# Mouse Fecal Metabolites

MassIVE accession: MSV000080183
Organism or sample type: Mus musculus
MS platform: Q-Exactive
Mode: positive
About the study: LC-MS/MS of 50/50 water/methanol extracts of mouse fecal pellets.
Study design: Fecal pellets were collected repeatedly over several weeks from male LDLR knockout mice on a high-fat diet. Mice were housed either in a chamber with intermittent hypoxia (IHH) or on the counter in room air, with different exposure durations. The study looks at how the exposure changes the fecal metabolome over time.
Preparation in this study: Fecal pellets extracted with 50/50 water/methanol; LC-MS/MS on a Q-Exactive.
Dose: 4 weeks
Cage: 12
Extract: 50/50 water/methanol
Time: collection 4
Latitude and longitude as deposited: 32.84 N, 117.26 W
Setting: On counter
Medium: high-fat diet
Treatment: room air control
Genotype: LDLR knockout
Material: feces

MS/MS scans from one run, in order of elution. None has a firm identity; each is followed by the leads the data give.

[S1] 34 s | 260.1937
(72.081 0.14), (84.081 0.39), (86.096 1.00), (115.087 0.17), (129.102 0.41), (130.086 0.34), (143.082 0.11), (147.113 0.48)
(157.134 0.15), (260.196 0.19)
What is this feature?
No confident formula. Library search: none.

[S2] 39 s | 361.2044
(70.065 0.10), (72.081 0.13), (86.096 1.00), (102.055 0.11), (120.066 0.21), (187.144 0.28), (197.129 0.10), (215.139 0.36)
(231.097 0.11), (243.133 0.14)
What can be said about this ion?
Low-mass fragments fit 120.066 C4H10NO3+, 86.096 C5H12N+, 72.081 C4H10N+. Possible markers: 86.096 (leucine or isoleucine immonium). No confident formula. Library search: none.

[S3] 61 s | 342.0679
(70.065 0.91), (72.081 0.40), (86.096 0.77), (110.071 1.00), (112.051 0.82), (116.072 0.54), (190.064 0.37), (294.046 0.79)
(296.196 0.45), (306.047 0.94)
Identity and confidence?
Neutral losses: 2 H2O to 306.047. Low-mass fragments fit 86.096 C5H12N+, 72.081 C4H10N+, 70.065 C4H8N+. Possible markers: 86.096 (leucine or isoleucine immonium), 70.065 (proline immonium). Formula candidates: C14H17ClN3O3S+ 0.10. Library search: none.
